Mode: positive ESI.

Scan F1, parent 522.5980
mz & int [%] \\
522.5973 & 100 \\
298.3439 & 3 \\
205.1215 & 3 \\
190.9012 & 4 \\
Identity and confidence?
Ion formula C36H76N+; adduct and structure open. Elutes at 611 s.

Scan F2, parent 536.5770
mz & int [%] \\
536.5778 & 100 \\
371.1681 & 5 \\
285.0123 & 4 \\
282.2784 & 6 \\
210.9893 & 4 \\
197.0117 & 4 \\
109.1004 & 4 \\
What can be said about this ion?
Ion formula probably C36H74NO+. Elutes at 616 s.

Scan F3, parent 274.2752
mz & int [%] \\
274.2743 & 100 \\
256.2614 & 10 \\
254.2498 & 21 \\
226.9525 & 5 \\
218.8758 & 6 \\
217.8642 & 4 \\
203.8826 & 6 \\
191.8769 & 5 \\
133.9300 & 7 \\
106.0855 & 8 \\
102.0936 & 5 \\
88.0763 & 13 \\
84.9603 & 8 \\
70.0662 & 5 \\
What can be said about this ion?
Ion formula C16H36NO2+; adduct and structure open. Elutes at 792 s.

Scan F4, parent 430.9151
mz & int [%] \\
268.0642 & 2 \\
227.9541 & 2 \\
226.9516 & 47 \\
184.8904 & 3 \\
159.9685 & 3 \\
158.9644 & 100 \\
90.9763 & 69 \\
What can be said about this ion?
Probably not a sample metabolite as such: salt cluster ion, C6H6O12Na7+. Elutes at 789 s.

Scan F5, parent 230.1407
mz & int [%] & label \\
230.1408 & 59 & C12H16N5+ (precursor) \\
189.1123 & 5 & C10H13N4+ loss of C2H3N \\
172.0865 & 5 & C10H10N3+ loss of C2H6N2 \\
149.0927 & 8 &  \\
148.0878 & 100 & C8H10N3+ loss of C4H6N2 \\
107.0590 & 10 &  \\
What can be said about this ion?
Ion formula probably C12H16N5+. The call may need more than this one scan. Elutes at 662 s.
Candidates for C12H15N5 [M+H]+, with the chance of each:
Cc1cc(Nc2cc(C)nc(C)n2)nc(C)n1 0.23
other 0.77

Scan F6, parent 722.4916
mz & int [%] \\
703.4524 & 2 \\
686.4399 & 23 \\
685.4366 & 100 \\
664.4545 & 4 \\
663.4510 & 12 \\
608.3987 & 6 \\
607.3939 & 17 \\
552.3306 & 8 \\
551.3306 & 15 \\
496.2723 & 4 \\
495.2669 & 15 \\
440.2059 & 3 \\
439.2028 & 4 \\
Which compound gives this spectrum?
Unknown. Elutes at 705 s.

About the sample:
Acquired on: maXis
Run type: blank
Study: HNRC Plasma Samples - HIV+ and Control Patients - U19
